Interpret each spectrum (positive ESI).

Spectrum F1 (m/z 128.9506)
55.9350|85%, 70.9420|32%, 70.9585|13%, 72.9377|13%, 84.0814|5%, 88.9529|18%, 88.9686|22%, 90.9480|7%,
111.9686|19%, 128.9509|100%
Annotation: Reads as inorganic or metal-containing ion. Estimated probability 0.80. Elutes at 116 s.

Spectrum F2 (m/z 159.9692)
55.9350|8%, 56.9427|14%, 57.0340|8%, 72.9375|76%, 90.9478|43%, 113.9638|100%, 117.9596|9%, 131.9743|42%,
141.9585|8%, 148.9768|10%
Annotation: Reads as inorganic or metal-containing ion. Estimated probability 0.80. Elutes at 80 s.

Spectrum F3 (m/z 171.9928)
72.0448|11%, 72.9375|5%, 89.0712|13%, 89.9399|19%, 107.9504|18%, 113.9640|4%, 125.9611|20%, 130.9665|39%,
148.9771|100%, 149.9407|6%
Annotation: Reads as inorganic or metal-containing ion. Estimated probability 0.80. Elutes at 111 s.

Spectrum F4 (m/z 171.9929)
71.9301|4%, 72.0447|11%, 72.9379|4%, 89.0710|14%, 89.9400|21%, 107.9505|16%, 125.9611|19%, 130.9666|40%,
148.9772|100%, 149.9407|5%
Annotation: Reads as inorganic or metal-containing ion. Estimated probability 0.80. Elutes at 72 s.

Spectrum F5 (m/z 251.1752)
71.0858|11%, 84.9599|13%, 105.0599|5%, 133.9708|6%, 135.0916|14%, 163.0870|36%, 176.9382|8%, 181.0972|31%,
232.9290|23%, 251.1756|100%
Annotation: C14H23N2O2+; most likely C14H22N2O2 as [M+H]+. No structure assigned. Estimated probability 0.89. Elutes at 127 s.
Annotated peaks: 71.0858 = C5H11+ | 135.0916 = C8H11N2+ | 163.0870 = C9H11N2O+ (C5H12O lost) | 181.0972 = C9H13N2O2+ (C5H10 lost) | 251.1756 = precursor

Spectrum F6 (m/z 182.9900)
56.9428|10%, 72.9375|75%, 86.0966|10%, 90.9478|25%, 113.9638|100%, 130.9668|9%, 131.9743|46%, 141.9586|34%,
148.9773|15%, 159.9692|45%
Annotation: Reads as inorganic or metal-containing ion. Estimated probability 0.80. Elutes at 104 s.

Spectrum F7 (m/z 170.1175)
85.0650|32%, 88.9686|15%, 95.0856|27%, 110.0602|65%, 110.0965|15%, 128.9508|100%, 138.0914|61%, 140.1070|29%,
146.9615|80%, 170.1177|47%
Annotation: C9H16NO2+; most likely C9H15NO2 as [M+H]+. No structure assigned. Estimated probability 0.75. Elutes at 131 s.
Annotated peaks: 85.0650 = C5H9O+ (C4H7NO lost) | 95.0856 = C7H11+ (C2H5NO2 lost) | 110.0602 = C6H8NO+ (C3H8O lost) | 110.0965 = C7H12N+ (C2H4O2 lost) | 138.0914 = C8H12NO+ (CH4O lost) | 140.1070 = C8H14NO+ (CH2O lost) | 170.1177 = precursor

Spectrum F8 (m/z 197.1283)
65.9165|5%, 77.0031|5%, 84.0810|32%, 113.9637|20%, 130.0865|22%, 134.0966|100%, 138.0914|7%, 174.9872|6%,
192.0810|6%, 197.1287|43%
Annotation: Likely alpha-Amino-1H-pyrrole-1-hexanoic acid, NC(CCCCn1cccc1)C(=O)O (C10H16N2O2, [M+H]+). Likely class: Carboxylic acids and derivatives. Estimated probability 0.70. Elutes at 86 s.
Annotated peaks: 84.0810 = C5H10N+ | 130.0865 = C6H12NO2+ (*CCCCC(N)C(=O)O) | 134.0966 = C9H12N+ (CH5NO2 lost) | 138.0914 = C8H12NO+ (C2H5NO lost) | 197.1287 = precursor
Possible structures for C10H16N2O2 [M+H]+ (probability): alpha-Amino-1H-pyrrole-1-hexanoic acid, NC(CCCCn1cccc1)C(=O)O (70%) | not listed (30%)

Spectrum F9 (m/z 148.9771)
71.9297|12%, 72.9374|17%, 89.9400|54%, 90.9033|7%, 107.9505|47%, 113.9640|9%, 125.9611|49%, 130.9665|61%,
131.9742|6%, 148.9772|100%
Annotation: Reads as inorganic or metal-containing ion. Estimated probability 0.80. Elutes at 84 s.

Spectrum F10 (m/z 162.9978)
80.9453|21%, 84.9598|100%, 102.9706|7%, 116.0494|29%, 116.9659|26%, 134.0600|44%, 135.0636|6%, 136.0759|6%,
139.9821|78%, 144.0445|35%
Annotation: Reads as inorganic or metal-containing ion. Estimated probability 0.80. Elutes at 115 s.

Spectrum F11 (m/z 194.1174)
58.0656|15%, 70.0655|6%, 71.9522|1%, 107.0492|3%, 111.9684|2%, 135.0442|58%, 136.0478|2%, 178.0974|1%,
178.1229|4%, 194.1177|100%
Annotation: [M]+ of C11H16NO2; a weak lead is (4-carboxyphenyl)methyl-trimethylazanium, C[N+](C)(C)Cc1ccc(C(=O)O)cc1 or something close to it. Estimated probability 0.52. Elutes at 67 s.
Annotated peaks: 58.0656 = C3H8N+ | 70.0655 = C4H8N+ | 107.0492 = C7H7O+ (C4H9NO lost) | 135.0442 = C8H7O2+ (C3H9N lost) | 194.1177 = precursor
Possible structures for C11H16NO2 [M]+ (probability): (4-carboxyphenyl)methyl-trimethylazanium, C[N+](C)(C)Cc1ccc(C(=O)O)cc1 (48%) | (3-carboxyphenyl)methyl-trimethylazanium, C[N+](C)(C)Cc1cccc(C(=O)O)c1 (6%) | not listed (46%)

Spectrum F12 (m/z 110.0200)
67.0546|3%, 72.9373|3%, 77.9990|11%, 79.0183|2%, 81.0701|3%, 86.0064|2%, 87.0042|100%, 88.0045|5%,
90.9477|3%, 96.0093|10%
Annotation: Reads as magnesium adduct ion (MgC2H4N3O+). This scan alone may not settle the call. Estimated probability 0.90. Elutes at 104 s.

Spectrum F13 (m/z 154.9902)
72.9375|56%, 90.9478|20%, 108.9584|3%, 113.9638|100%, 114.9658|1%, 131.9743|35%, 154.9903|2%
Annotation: Reads as inorganic or metal-containing ion. Estimated probability 0.80. Elutes at 130 s.

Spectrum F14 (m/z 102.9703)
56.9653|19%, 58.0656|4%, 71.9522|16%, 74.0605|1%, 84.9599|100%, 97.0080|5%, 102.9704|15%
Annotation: Reads as inorganic or metal-containing ion. Estimated probability 0.80. Elutes at 82 s.

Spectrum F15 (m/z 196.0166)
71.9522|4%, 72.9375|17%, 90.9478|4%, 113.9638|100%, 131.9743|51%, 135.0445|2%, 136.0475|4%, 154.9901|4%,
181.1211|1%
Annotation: Reads as inorganic or metal-containing ion. Estimated probability 0.80. Elutes at 122 s.

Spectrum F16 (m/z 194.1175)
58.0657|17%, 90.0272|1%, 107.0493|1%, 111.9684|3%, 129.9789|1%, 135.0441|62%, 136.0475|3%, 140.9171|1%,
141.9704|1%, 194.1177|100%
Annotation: [M]+ of C11H16NO2; a weak lead is (4-carboxyphenyl)methyl-trimethylazanium, C[N+](C)(C)Cc1ccc(C(=O)O)cc1 or something close to it. Estimated probability 0.52. Elutes at 97 s.
Annotated peaks: 58.0657 = C3H8N+ | 135.0441 = C8H7O2+ (C3H9N lost) | 194.1177 = precursor
Possible structures for C11H16NO2 [M]+ (probability): (4-carboxyphenyl)methyl-trimethylazanium, C[N+](C)(C)Cc1ccc(C(=O)O)cc1 (48%) | (3-carboxyphenyl)methyl-trimethylazanium, C[N+](C)(C)Cc1cccc(C(=O)O)c1 (6%) | not listed (46%)

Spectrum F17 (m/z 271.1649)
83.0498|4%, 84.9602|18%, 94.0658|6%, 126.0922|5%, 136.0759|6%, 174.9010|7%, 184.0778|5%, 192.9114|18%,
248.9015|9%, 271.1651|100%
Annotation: Reads as inorganic or metal-containing ion. Estimated probability 0.80. Elutes at 109 s.

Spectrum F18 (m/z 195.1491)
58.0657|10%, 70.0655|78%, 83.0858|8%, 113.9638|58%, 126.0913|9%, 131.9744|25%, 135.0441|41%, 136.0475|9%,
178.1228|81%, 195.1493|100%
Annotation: C11H19N2O+; most likely C11H15NO as [M+NH4]+. No structure assigned. Estimated probability 0.78. Elutes at 75 s.
Annotated peaks: 58.0657 = C3H8N+ | 70.0655 = C4H8N+ | 83.0858 = C6H11+ | 126.0913 = C7H12NO+ (C4H7N lost) | 178.1228 = C11H16NO+ (NH3 lost) | 195.1493 = precursor
Possible structures (probability): Brivaracetam, CCCC1CC(=O)N(C(CC)C(N)=O)C1 as [M+H-H2O]+ (8%) | 3-piperidin-3-ylphenol, Oc1cccc(C2CCCNC2)c1 as [M+NH4]+ (3%) | not listed (89%)

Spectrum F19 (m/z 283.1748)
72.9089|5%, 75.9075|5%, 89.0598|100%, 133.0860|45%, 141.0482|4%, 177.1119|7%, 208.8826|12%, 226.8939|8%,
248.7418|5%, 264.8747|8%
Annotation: Likely Hexaethylene glycol, OCCOCCOCCOCCOCCOCCO (C12H26O7, [M+H]+). Likely class: Organooxygen compounds. Estimated probability 0.80. Elutes at 102 s.
Annotated peaks: 89.0598 = C4H9O2+ (*CCOCCO) | 133.0860 = C6H13O3+ (*CCOCCOCCO) | 177.1119 = C8H17O4+ (*CCOCCOCCOCCO)
Possible structures for C12H26O7 [M+H]+ (probability): Hexaethylene glycol, OCCOCCOCCOCCOCCOCCO (80%) | not listed (20%)

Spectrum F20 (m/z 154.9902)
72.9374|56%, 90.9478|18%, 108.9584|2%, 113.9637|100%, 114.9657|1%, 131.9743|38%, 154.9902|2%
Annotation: Reads as inorganic or metal-containing ion. Estimated probability 0.80. Elutes at 98 s.

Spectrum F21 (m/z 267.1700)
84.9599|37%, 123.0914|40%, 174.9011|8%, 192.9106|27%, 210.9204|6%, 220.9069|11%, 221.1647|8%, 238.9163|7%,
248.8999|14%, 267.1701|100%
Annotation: The ion is C14H23N2O3+. This scan alone may not settle the call. Elutes at 94 s.

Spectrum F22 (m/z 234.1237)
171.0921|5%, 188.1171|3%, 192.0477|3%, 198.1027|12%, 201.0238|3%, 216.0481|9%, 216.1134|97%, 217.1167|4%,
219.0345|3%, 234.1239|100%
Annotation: Tentative composition C12H16N3O2+. Estimated probability 0.62. Elutes at 136 s.
Annotated peaks: 171.0921 = C11H11N2+ (CH5NO2 lost) | 198.1027 = C12H12N3+ (2 H2O lost) | 216.1134 = C12H14N3O+ (H2O lost) | 234.1239 = precursor

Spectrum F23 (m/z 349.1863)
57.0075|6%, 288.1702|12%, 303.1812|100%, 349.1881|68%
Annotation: Tentative composition C17H25N4O4+. This scan alone may not settle the call. Estimated probability 0.69. Elutes at 122 s.
Annotated peaks: 288.1702 = C16H22N3O2+ (CH3NO2 lost) | 303.1812 = C16H23N4O2+ (CH2O2 lost) | 349.1881 = precursor

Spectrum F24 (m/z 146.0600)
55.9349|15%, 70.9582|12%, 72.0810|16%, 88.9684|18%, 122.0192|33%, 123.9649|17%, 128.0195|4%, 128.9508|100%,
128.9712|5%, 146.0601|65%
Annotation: The ion is C9H8NO+. This scan alone may not settle the call. Some main peaks are unassigned, so the spectrum may be mixed. Elutes at 71 s.

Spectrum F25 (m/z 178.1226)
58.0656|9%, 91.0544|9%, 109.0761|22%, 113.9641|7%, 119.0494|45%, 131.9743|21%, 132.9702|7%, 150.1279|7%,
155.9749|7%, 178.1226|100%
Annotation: The ion is C11H16NO+. Elutes at 74 s.

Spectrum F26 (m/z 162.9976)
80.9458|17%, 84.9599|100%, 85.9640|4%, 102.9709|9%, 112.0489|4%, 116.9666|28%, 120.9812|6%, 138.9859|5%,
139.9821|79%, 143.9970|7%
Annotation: Reads as inorganic or metal-containing ion. This scan alone may not settle the call. Estimated probability 0.74. Elutes at 69 s.

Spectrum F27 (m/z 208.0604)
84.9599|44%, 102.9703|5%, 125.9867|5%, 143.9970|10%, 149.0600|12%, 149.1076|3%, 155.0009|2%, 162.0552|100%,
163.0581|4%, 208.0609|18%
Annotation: C10H10NO4+; most likely C10H9NO4 as [M+H]+. No structure assigned. Estimated probability 0.90. Elutes at 91 s.
Annotated peaks: 149.0600 = C9H9O2+ (CHNO2 lost) | 162.0552 = C9H8NO2+ (CH2O2 lost) | 208.0609 = precursor

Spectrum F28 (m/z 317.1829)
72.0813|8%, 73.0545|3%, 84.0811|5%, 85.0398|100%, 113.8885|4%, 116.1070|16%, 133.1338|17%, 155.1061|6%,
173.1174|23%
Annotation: Fragments with one fitting formula: 133.1338 C6H17N2O+, 85.0398 C3H5N2O+, 84.0811 C5H10N+, 72.0813 C4H10N+. Elutes at 135 s.

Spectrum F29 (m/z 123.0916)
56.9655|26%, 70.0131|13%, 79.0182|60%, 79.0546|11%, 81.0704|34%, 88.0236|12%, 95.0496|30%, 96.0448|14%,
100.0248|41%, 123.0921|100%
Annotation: Tentative composition C7H11N2+. This scan alone may not settle the call. Elutes at 137 s.

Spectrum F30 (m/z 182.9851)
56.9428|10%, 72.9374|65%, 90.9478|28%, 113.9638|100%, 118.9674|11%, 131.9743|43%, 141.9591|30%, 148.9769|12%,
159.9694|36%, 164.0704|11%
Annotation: Reads as inorganic or metal-containing ion. Estimated probability 0.80. Elutes at 135 s.

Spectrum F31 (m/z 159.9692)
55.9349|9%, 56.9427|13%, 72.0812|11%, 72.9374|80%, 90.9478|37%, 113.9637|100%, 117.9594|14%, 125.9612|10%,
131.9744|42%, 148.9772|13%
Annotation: Reads as inorganic or metal-containing ion. Estimated probability 0.80. Elutes at 129 s.

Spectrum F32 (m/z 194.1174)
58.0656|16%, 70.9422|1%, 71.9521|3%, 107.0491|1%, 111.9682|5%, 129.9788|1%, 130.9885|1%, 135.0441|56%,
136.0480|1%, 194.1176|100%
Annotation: [M]+ of C11H16NO2; a weak lead is (4-carboxyphenyl)methyl-trimethylazanium, C[N+](C)(C)Cc1ccc(C(=O)O)cc1 or something close to it. Estimated probability 0.52. Elutes at 127 s.
Annotated peaks: 58.0656 = C3H8N+ | 135.0441 = C8H7O2+ (C3H9N lost) | 194.1176 = precursor
Possible structures for C11H16NO2 [M]+ (probability): (4-carboxyphenyl)methyl-trimethylazanium, C[N+](C)(C)Cc1ccc(C(=O)O)cc1 (48%) | (3-carboxyphenyl)methyl-trimethylazanium, C[N+](C)(C)Cc1cccc(C(=O)O)c1 (6%) | not listed (46%)

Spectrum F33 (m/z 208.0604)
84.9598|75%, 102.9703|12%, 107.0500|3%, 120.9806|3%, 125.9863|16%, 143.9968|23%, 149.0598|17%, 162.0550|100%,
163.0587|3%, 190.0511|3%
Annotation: The ion is C10H10NO4+. This scan alone may not settle the call. Elutes at 121 s.

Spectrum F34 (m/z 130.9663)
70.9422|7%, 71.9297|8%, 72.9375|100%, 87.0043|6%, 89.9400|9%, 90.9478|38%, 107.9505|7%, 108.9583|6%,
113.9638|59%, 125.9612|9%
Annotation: Reads as inorganic or metal-containing ion. Estimated probability 0.80. Elutes at 96 s.

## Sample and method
Source: Rattus norvegicus
Instrument: Q Exactive
Preparation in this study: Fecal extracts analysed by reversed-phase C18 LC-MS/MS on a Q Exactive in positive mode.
Sample: treatment: control diet; setting: normal light-dark cycle; material: feces
Project: ONR Primary - Rat - fecal
